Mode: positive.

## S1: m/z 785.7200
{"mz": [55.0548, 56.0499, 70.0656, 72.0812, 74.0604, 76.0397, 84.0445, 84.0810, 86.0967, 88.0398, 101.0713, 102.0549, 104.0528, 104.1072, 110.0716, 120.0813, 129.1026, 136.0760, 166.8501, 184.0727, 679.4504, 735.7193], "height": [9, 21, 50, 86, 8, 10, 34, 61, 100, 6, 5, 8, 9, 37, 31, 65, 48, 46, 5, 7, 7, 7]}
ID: By mass alone: 136.0760 C8H10NO+, 129.1026 C6H13N2O+, 120.0813 C8H10N+, 110.0716 C5H8N3+, 104.1072 C5H14NO+, 102.0549 C4H8NO2+, 101.0713 C4H9N2O+, 88.0398 C3H6NO2+, 86.0967 C5H12N+, 84.0810 C5H10N+, 84.0445 C4H6NO+, 76.0397 C2H6NO2+, 74.0604 C3H8NO+, 72.0812 C4H10N+, 70.0656 C4H8N+, 56.0499 C3H6N+, 55.0548 C4H7+. No confident formula. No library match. It comes off at 6.2 min.

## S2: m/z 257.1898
{"mz": [57.0340, 57.0703, 67.0546, 69.0703, 81.0701, 95.0858, 117.0702, 119.0859, 129.0699, 131.0857, 133.1015, 140.0684, 141.0698, 143.0857, 145.1016, 155.0854, 157.1014, 159.1171, 169.1016, 171.1175, 173.1329, 183.1175, 185.1331, 187.1117, 197.1329, 213.1642, 239.1803, 257.1898], "height": [5, 7, 13, 5, 16, 7, 24, 6, 20, 46, 6, 100, 5, 17, 76, 12, 38, 55, 15, 33, 17, 25, 20, 6, 22, 4, 42, 91], "ann": ["C3H5O+", "C4H9+", "C5H7+", "C5H9+", "C6H9+", "C7H11+", "C9H9+", "C9H11+", "C10H9+", "C10H11+", "C10H13+", "", "", "C11H11+", "C11H13+", "C12H11+", "C12H13+", "C12H15+ (loss of C6H10O)", "C13H13+ (loss of C5H12O)", "C13H15+ (loss of C5H10O)", "C13H17+ (loss of C5H8O)", "C14H15+ (loss of C4H10O)", "C14H17+ (loss of C4H8O)", "C13H15O+ (loss of C5H10)", "C15H17+ (loss of C3H8O)", "C16H21+ (loss of C2H4O)", "C18H23+ (loss of H2O)", "C18H25O+ (precursor)"]}
ID: The ion is C18H25O+. (p = 1.00). It comes off at 6.3 min.

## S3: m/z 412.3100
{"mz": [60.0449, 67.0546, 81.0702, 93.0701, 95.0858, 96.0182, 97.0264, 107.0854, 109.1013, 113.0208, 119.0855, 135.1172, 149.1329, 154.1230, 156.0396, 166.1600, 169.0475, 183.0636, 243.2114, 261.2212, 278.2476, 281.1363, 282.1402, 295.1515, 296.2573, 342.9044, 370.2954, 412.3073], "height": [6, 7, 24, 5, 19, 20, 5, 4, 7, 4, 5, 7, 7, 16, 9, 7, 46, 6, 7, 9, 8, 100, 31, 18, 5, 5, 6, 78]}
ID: By mass alone: 154.1230 C9H16NO+, 149.1329 C11H17+, 135.1172 C10H15+, 119.0855 C9H11+, 109.1013 C8H13+, 95.0858 C7H11+, 93.0701 C7H9+, 81.0702 C6H9+, 67.0546 C5H7+, 60.0449 C2H6NO+. No confident formula. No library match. It comes off at 6.3 min.

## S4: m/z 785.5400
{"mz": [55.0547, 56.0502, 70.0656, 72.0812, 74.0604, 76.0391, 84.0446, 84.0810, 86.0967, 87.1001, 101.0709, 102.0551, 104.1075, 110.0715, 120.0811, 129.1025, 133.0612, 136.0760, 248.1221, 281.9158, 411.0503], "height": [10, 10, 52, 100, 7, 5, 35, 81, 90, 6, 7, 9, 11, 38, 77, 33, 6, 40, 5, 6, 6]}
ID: By mass alone: 136.0760 C8H10NO+, 129.1025 C6H13N2O+, 120.0811 C8H10N+, 110.0715 C5H8N3+, 104.1075 C5H14NO+, 102.0551 C4H8NO2+, 101.0709 C4H9N2O+, 86.0967 C5H12N+, 84.0810 C5H10N+, 84.0446 C4H6NO+, 74.0604 C3H8NO+, 72.0812 C4H10N+, 70.0656 C4H8N+, 55.0547 C4H7+. No confident formula. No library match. It comes off at 6.3 min.

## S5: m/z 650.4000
{"mz": [70.0655, 72.0810, 84.0446, 86.0967, 110.0717, 120.0808, 125.0001, 136.0762, 184.0737], "height": [8, 9, 11, 37, 4, 10, 3, 3, 100], "ann": ["C4H8N+", "C4H10N+", "C4H6NO+", "C5H12N+", "", "C8H10N+", "", "", "C5H15NO4P+"]}
ID: Probably PC 24:2;O2, C32H61NO10P, as [M]+. (p = 0.90). It comes off at 6.5 min.

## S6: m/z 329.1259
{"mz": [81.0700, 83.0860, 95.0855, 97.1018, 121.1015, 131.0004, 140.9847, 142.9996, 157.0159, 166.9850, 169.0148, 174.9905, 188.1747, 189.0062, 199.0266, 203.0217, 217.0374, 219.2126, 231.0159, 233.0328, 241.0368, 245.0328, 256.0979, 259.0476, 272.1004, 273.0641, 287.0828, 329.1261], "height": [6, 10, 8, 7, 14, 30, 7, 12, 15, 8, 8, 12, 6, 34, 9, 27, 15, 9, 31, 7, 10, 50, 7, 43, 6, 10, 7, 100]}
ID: Neutral losses: C4H8 to 273.0641. By mass alone: 121.1015 C9H13+, 97.1018 C7H13+, 95.0855 C7H11+, 83.0860 C6H11+, 81.0700 C6H9+. No confident formula. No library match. It comes off at 8.0 min.

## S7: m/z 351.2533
{"mz": [55.0547, 57.0340, 57.0703, 67.0547, 69.0704, 71.0859, 79.0546, 81.0702, 83.0857, 93.0700, 95.0856, 97.1009, 107.0857, 109.1015, 111.1165, 121.1013, 123.1172, 131.0857, 135.1172, 145.1015, 149.1326, 161.1332, 163.1480, 243.2118, 261.2217, 261.2545, 307.8107, 347.9928], "height": [35, 17, 39, 58, 85, 12, 30, 93, 57, 39, 100, 51, 38, 64, 10, 47, 30, 30, 48, 11, 34, 8, 9, 15, 68, 8, 8, 10], "ann": ["C4H7+", "C3H5O+", "C4H9+", "C5H7+", "C5H9+", "C5H11+", "C6H7+", "C6H9+", "C6H11+", "C7H9+", "C7H11+", "C7H13+", "C8H11+", "C8H13+", "C8H15+", "C9H13+", "C9H15+", "C10H11+", "C10H15+", "C11H13+", "C11H17+", "C12H17+", "C12H19+", "C18H27+", "C18H29O+ (loss of C3H6O3)", "", "", ""]}
ID: A weak lead: MG 18:3;O, C21H36O5, [M+H-H2O]+. (p = 0.61). It comes off at 8.1 min.

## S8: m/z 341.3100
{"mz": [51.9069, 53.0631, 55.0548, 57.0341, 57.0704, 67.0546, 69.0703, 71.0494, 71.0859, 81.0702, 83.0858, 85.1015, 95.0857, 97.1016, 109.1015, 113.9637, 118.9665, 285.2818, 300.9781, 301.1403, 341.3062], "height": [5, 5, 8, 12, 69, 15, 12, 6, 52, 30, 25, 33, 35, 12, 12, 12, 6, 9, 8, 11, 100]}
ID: By mass alone: 109.1015 C8H13+, 97.1016 C7H13+, 95.0857 C7H11+, 85.1015 C6H13+, 83.0858 C6H11+, 81.0702 C6H9+, 71.0859 C5H11+, 71.0494 C4H7O+, 69.0703 C5H9+, 67.0546 C5H7+, 57.0704 C4H9+, 57.0341 C3H5O+, 55.0548 C4H7+. No confident formula. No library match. It comes off at 6.7 min.

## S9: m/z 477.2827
{"mz": [71.0496, 78.9587, 137.0001, 145.0859, 172.9531, 266.2285, 285.7703, 330.2379, 333.2046, 344.2634, 374.3288, 389.2310, 463.6989, 477.2834], "height": [4, 2, 3, 11, 3, 3, 3, 3, 32, 2, 3, 10, 3, 100], "ann": ["C4H7O+", "", "", "C7H13O3+", "", "", "", "", "C18H30NaO4+", "", "", "C21H34NaO5+ (loss of C4H8O2)", "", "C25H42NaO7+ (precursor)"]}
ID: Best ion formula, uncertain: C25H42NaO7+. (p = 0.80). It comes off at 6.8 min.

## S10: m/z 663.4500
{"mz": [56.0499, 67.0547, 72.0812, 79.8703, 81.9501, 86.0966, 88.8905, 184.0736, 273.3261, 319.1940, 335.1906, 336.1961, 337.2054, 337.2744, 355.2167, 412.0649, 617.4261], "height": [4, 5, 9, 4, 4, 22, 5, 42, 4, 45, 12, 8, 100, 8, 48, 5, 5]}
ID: By mass alone: 86.0966 C5H12N+, 72.0812 C4H10N+, 67.0547 C5H7+. No confident formula. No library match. It comes off at 6.5 min.

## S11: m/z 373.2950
{"mz": [55.0548, 57.0342, 57.0703, 67.0546, 69.0703, 71.0859, 79.0546, 81.0701, 83.0857, 95.0858, 97.1013, 105.0700, 107.0859, 109.1015, 119.0854, 121.1014, 123.1171, 141.1279, 147.1167, 245.2264, 254.8144, 263.2395, 294.8212, 333.1750, 351.1862, 355.2838, 373.2954], "height": [19, 15, 40, 51, 73, 62, 17, 100, 73, 69, 72, 14, 14, 83, 15, 16, 57, 15, 13, 21, 13, 19, 13, 20, 64, 17, 50], "ann": ["C4H7+", "C3H5O+", "C4H9+", "C5H7+", "C5H9+", "C5H11+", "C6H7+", "C6H9+", "C6H11+", "C7H11+", "C7H13+", "C8H9+", "C8H11+", "C8H13+", "C9H11+", "C9H13+", "C9H15+", "C9H17O+", "C11H15+", "C18H29+", "", "", "", "", "", "C21H39O4+ (loss of H2O)", "C21H41O5+ (precursor)"]}
ID: A weak lead: MG 18:1;O, C21H40O5, [M+H]+. (p = 0.54). It comes off at 6.7 min.

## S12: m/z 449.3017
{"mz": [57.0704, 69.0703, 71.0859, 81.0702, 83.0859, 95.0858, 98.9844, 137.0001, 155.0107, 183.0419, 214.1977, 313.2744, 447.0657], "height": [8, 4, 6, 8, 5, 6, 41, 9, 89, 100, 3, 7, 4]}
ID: By mass alone: 95.0858 C7H11+, 81.0702 C6H9+, 71.0859 C5H11+, 57.0704 C4H9+. Tentative formulas, best first: C23H46O6P+ 0.24. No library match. It comes off at 7.0 min.

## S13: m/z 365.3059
{"mz": [57.0341, 67.0546, 69.0706, 81.0701, 83.0861, 91.9313, 95.0858, 103.1338, 109.1015, 123.0807, 123.1164, 124.0839, 138.0551, 144.0661, 147.1169, 152.1880, 168.0671, 179.1435, 180.1467, 192.1633, 308.2320, 365.3039], "height": [19, 29, 18, 79, 15, 14, 59, 10, 26, 50, 12, 17, 25, 20, 12, 12, 12, 66, 83, 13, 19, 100], "ann": ["C3H5O+", "C5H7+", "C5H9+", "C6H9+", "C6H11+", "", "C7H11+", "", "C8H13+", "C8H11O+", "C9H15+", "", "", "", "C11H15+", "", "", "C12H19O+", "", "", "", "C23H41O3+ (precursor)"]}
ID: Best ion formula, uncertain: C23H41O3+. (p = 0.76). It comes off at 8.0 min.

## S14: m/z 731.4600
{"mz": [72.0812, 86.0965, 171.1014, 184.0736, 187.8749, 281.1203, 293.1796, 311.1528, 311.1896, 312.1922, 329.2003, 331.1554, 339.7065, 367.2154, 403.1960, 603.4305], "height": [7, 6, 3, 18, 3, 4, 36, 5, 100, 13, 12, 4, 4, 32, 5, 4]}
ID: By mass alone: 86.0965 C5H12N+, 72.0812 C4H10N+. No confident formula. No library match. It comes off at 7.2 min.

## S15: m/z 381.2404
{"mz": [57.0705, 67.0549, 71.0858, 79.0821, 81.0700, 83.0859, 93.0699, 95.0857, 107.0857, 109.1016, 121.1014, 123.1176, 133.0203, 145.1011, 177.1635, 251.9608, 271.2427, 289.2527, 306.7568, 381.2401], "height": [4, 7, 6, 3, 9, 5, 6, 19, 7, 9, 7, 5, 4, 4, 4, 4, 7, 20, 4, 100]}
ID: By mass alone: 145.1011 C11H13+, 123.1176 C9H15+, 121.1014 C9H13+, 109.1016 C8H13+, 107.0857 C8H11+, 95.0857 C7H11+, 93.0699 C7H9+, 83.0859 C6H11+, 81.0700 C6H9+, 71.0858 C5H11+, 67.0549 C5H7+, 57.0705 C4H9+. Tentative formulas, best first: C23H34NaO3+ 0.21. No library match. It comes off at 7.7 min.

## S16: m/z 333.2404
{"mz": [95.0857, 109.1016, 120.8318, 121.1012, 135.8258, 223.9253, 249.1839, 331.1114, 333.2410], "height": [5, 4, 2, 6, 3, 2, 3, 3, 100], "ann": ["C7H11+", "C8H13+", "", "C9H13+", "", "", "C14H26NaO2+ (loss of C5H8O)", "", "C19H34NaO3+ (precursor)"]}
ID: Best ion formula, uncertain: C19H34NaO3+. This ion alone may not settle the call. (p = 0.71). It comes off at 8.3 min.

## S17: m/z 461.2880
{"mz": [50.0274, 55.0547, 57.0701, 67.0546, 69.0703, 71.0858, 80.0561, 81.0702, 83.0859, 88.0398, 93.0705, 95.0857, 97.1012, 107.0857, 109.1015, 125.0211, 133.1012, 148.9977, 313.2766, 337.2733, 359.2560, 461.2885], "height": [2, 3, 3, 6, 5, 5, 3, 15, 5, 3, 4, 12, 6, 3, 13, 38, 4, 12, 3, 41, 17, 100], "ann": ["", "C4H7+", "C4H9+", "C5H7+", "C5H9+", "C5H11+", "", "C6H9+", "C6H11+", "", "C7H9+", "C7H11+", "C7H13+", "C8H11+", "C8H13+", "C4H6NaO3+", "C10H13+", "", "", "C21H37O3+", "C21H36NaO3+", "C25H42NaO6+ (precursor)"]}
ID: Ion C25H42NaO6+, likely [M+Na]+ of C25H42O6; structure open. (p = 0.88). It comes off at 7.8 min.

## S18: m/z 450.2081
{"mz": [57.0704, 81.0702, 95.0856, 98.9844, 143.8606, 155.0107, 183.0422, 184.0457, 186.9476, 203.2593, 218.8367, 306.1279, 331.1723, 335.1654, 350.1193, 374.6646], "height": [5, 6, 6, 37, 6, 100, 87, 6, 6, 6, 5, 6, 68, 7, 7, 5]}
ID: By mass alone: 95.0856 C7H11+, 81.0702 C6H9+, 57.0704 C4H9+. No confident formula. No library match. It comes off at 7.4 min.

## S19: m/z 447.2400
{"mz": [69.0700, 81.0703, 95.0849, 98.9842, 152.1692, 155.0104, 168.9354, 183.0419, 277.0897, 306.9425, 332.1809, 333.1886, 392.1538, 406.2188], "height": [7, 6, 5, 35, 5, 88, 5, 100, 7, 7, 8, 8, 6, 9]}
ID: By mass alone: 81.0703 C6H9+, 69.0700 C5H9+. Tentative formulas, best first: C20H42NaO5P2+ 0.19. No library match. It comes off at 8.0 min.

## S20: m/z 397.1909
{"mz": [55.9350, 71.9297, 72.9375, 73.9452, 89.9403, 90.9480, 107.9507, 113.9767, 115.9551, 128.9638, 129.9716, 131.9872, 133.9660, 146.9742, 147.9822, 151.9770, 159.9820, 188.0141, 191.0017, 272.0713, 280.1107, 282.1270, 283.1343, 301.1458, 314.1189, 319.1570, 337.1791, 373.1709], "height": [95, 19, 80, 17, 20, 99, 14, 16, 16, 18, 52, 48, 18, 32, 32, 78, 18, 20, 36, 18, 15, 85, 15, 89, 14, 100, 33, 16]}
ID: Reads as iron adduct ion (FeC16H38N2O3Cl+). (p = 0.81). It comes off at 6.9 min.

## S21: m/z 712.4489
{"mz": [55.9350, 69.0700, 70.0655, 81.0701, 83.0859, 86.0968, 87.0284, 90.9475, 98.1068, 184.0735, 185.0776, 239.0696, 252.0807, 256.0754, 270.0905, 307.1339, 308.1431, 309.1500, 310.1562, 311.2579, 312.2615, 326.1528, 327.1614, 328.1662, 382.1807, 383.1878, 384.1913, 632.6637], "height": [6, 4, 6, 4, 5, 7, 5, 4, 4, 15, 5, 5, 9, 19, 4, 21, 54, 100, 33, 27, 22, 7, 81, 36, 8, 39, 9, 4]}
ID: By mass alone: 86.0968 C5H12N+, 70.0655 C4H8N+. No confident formula. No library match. It comes off at 7.2 min.

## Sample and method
Source: Mus musculus
Mass spectrometer: Q Exactive
Extract: methanol-water (1:1)
Method: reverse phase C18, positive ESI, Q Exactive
Data set: ABX 3D Mouse Plates 1-16
Keywords: 3DMouse
